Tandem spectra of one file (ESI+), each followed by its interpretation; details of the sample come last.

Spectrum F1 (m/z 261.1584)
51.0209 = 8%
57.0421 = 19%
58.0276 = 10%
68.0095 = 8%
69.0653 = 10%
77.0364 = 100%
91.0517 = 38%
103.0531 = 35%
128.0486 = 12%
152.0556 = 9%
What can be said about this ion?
Tentative composition C15H21N2O2+. This scan alone may not settle the call. Some main peaks are unassigned, so the spectrum may be mixed. Observed at 1.5 min.

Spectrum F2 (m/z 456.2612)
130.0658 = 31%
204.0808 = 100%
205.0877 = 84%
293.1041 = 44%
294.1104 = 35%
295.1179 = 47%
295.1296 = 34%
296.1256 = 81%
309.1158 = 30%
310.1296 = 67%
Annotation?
Formula: undetermined. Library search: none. Observed at 1.7 min.

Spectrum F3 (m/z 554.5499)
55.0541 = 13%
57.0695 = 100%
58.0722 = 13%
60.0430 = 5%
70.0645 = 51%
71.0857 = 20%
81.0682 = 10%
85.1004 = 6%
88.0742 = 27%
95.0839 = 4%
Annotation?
Tentative composition C35H72NO3+. Estimated probability 0.88. Observed at 2.3 min.
Assigned peaks: 55.0541 C4H7+; 57.0695 C4H9+; 71.0857 C5H11+; 81.0682 C6H9+; 85.1004 C6H13+; 95.0839 C7H11+

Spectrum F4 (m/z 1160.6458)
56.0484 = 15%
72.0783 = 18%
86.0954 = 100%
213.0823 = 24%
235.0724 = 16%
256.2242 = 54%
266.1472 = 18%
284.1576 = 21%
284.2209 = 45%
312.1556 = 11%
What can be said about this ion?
Fragments with one fitting formula: 86.0954 C5H12N+, 56.0484 C3H6N+. Commonly read as 86.0954 (leucine or isoleucine immonium), though other structures fit. Formula: undetermined. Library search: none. Observed at 2.2 min.

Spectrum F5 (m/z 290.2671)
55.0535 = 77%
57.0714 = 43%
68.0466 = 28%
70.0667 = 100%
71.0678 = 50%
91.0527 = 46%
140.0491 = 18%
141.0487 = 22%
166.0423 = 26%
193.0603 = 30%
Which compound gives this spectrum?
The ion is C16H36NO3+. This scan alone may not settle the call. Some main peaks are unassigned, so the spectrum may be mixed. Observed at 1.7 min.

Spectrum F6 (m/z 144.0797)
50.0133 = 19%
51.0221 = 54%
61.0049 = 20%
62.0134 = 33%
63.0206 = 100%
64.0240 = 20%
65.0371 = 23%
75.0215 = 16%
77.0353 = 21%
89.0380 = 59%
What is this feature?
The ion is C10H10N+. This scan alone may not settle the call. Estimated probability 0.98. Observed at 1.5 min.
Assigned peaks: 51.0221 C4H3+; 65.0371 C5H5+; 89.0380 C7H5+

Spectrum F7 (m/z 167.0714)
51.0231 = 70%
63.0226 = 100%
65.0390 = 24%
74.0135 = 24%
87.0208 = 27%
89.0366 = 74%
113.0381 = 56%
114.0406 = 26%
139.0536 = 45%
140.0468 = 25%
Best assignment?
Fragments with one fitting formula: 65.0390 C5H5+, 51.0231 C4H3+. Formula: undetermined. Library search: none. Observed at 1.8 min.

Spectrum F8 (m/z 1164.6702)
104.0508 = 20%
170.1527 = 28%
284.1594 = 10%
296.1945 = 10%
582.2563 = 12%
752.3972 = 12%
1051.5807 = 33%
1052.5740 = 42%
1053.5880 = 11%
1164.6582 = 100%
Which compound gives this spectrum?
Formula: undetermined. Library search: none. Observed at 2.4 min.

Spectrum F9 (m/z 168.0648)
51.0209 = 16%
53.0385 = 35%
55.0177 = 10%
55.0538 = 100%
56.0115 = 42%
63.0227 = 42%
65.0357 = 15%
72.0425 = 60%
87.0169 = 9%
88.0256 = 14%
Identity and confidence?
C8H10NO3+; most likely C8H9NO3 as [M+H]+. No structure assigned. Estimated probability 0.83. Observed at 1.6 min.
Assigned peaks: 53.0385 C4H5+; 55.0177 C3H3O+; 55.0538 C4H7+; 56.0115 C2H2NO+; 63.0227 C5H3+

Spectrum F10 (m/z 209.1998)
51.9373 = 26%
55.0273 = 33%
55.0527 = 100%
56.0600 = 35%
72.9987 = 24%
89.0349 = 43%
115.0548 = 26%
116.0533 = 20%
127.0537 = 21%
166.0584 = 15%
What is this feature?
Tentative composition C13H25N2+. This scan alone may not settle the call. Some main peaks are unassigned, so the spectrum may be mixed. Observed at 1.6 min.

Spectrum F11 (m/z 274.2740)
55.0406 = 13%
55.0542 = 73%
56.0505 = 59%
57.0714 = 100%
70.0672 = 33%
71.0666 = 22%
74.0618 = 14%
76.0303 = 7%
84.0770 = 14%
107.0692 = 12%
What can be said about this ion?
The ion is C16H36NO2+. This scan alone may not settle the call. Some main peaks are unassigned, so the spectrum may be mixed. Observed at 2.0 min.

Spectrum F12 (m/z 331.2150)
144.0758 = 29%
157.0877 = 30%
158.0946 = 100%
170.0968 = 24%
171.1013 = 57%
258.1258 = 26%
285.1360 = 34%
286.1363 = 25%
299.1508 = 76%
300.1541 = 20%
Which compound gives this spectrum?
[M]+ of C23H27N2; best candidate, uncertain: CN1C(=CC2=[N+](C)c3ccccc3C2(C)C)C(C)(C)c2ccccc21. Some main peaks are unassigned, so the spectrum may be mixed. Observed at 1.8 min.

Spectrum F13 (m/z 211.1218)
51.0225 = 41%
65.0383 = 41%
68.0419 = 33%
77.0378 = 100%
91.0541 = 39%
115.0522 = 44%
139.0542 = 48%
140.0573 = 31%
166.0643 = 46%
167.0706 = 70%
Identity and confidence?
C14H15N2+; most likely C14H14N2 as [M+H]+. No structure assigned. Estimated probability 0.86. Observed at 1.9 min.
Structure candidates for C14H14N2 [M+H]+, most likely first: N,N-diphenylaziridin-1-amine, c1ccc(N(c2ccccc2)N2CC2)cc1 7%; 2-ethenyl-1,1-diphenylhydrazine, C=CNN(c1ccccc1)c1ccccc1 5%; other 88%
Assigned peaks: 51.0225 C4H3+; 65.0383 C5H5+; 77.0378 C6H5+; 91.0541 C7H7+; 115.0522 C9H7+; 139.0542 C11H7+; 166.0643 C12H8N+

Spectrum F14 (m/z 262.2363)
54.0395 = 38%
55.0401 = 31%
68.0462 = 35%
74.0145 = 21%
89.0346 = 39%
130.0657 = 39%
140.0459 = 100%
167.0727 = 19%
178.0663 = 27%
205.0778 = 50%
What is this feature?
The ion is C14H32NO3+. This scan alone may not settle the call. Some main peaks are unassigned, so the spectrum may be mixed. Observed at 1.5 min.

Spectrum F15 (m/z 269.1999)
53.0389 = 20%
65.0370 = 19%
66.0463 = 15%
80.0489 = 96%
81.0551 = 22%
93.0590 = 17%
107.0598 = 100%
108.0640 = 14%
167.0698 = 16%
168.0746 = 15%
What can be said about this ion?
[M+H]+ of C18H24N2, probably 6PPD, CC(C)CC(C)Nc1ccc(Nc2ccccc2)cc1. Class: Organonitrogen compounds. Estimated probability 0.87. Observed at 1.9 min.
Structure candidates for C18H24N2 [M+H]+, most likely first: 6PPD, CC(C)CC(C)Nc1ccc(Nc2ccccc2)cc1 87%; 4-N-hexan-2-yl-1-N-phenylbenzene-1,4-diamine, CCCCC(C)Nc1ccc(Nc2ccccc2)cc1 4%; other 9%
Assigned peaks: 53.0389 C4H5+; 65.0370 C5H5+; 80.0489 C5H6N+; 107.0598 C6H7N2+

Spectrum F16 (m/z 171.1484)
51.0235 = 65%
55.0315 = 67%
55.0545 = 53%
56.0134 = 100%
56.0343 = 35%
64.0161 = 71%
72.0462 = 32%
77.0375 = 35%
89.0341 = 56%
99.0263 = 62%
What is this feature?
The ion is C9H19N2O+. This scan alone may not settle the call. Some main peaks are unassigned, so the spectrum may be mixed. Observed at 1.6 min.

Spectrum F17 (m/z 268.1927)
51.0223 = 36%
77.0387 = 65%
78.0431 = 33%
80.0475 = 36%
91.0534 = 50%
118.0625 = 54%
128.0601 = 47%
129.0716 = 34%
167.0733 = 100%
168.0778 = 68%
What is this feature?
Fragments with one fitting formula: 77.0387 C6H5+. Formula: undetermined. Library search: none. Observed at 2.0 min.

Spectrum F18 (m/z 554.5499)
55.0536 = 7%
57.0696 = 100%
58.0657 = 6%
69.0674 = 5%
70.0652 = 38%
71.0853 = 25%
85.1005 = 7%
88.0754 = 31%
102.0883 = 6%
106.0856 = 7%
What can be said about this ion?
Tentative composition C35H72NO3+. Estimated probability 0.88. Observed at 2.7 min.
Assigned peaks: 55.0536 C4H7+; 57.0696 C4H9+; 71.0853 C5H11+; 85.1005 C6H13+

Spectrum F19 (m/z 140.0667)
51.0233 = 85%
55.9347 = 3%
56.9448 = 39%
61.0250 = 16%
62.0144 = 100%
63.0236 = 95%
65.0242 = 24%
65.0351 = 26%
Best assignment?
Tentative composition C5H11NNaO2+. This ion alone may not settle the call. Estimated probability 0.69. Observed at 1.7 min.
Assigned peaks: 51.0233 C4H3+; 63.0236 C5H3+

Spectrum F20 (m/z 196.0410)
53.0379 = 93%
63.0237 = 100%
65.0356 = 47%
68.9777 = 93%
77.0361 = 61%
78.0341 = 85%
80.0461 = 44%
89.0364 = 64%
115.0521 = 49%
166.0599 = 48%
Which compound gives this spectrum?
Fragments with one fitting formula: 78.0341 C5H4N+. Tentative formulas, best first: C9H10NO2S+ (44% of fragment height). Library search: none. Observed at 1.6 min.

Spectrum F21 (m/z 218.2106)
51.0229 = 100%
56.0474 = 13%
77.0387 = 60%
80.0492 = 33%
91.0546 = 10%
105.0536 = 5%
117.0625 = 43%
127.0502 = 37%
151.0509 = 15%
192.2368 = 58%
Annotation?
Tentative composition C12H28NO2+. Observed at 1.4 min.

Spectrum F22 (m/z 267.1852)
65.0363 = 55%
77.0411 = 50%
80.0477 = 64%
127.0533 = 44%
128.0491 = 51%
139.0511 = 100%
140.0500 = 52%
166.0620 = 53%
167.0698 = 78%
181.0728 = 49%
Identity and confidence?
Likely calcium adduct ion: CaC14H29NO+. Estimated probability 0.55. Observed at 1.8 min.

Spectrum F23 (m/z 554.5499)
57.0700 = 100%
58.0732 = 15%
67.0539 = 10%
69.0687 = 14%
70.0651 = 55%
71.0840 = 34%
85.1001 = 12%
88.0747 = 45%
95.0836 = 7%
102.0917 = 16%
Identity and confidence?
Tentative composition C35H72NO3+. Estimated probability 0.88. Observed at 3.5 min.
Assigned peaks: 57.0700 C4H9+; 67.0539 C5H7+; 69.0687 C5H9+; 71.0840 C5H11+; 85.1001 C6H13+; 95.0836 C7H11+

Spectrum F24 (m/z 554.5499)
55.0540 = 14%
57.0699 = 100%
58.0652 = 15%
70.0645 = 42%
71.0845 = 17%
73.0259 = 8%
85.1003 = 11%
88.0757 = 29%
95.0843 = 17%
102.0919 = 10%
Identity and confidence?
Tentative composition C35H72NO3+. Estimated probability 0.88. Observed at 3.0 min.
Assigned peaks: 55.0540 C4H7+; 57.0699 C4H9+; 71.0845 C5H11+; 85.1003 C6H13+; 95.0843 C7H11+

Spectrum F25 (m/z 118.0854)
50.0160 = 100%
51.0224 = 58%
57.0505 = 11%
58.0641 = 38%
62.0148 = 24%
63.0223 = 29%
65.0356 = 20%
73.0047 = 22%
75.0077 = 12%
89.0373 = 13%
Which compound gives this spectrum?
The ion is C5H12NO2+. This scan alone may not settle the call. Estimated probability 0.97. Observed at 1.4 min.
Assigned peaks: 51.0224 C4H3+; 58.0641 C3H8N+

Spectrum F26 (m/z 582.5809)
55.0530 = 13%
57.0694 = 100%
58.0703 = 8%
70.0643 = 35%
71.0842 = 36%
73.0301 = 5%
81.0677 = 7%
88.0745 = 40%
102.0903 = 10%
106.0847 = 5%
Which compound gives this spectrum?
Tentative formulas, best first: C37H76NO3+ (66% of fragment height). Top candidate: [M+H]+ of C37H75NO3. Under C37H76NO3+: main product ions: 106.0847 C4H12NO2+, 102.0903 C5H12NO+, 88.0745 C4H10NO+, 71.0842 C5H11+, 70.0643 C4H8N+, 57.0694 C4H9+, 55.0530 C4H7+. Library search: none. Observed at 3.0 min.

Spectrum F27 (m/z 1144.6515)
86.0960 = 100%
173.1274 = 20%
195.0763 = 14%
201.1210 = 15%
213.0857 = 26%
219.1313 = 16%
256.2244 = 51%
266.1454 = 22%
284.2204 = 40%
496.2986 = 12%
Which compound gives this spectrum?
Fragments with one fitting formula: 86.0960 C5H12N+. Commonly read as 86.0960 (leucine or isoleucine immonium), though other structures fit. Formula: undetermined. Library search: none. Observed at 2.6 min.

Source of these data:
Organism: Antarctic bacteria
Instrument: Agilent QTOF
Preparation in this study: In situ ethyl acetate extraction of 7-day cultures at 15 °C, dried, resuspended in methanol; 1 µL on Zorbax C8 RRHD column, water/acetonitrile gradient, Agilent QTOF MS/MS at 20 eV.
Treatment: lipopolysaccharide (LPS)
Medium: M2
Title: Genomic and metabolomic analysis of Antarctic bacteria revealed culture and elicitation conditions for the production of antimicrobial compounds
Keywords: Metabolome, Antarctic, Bacteria
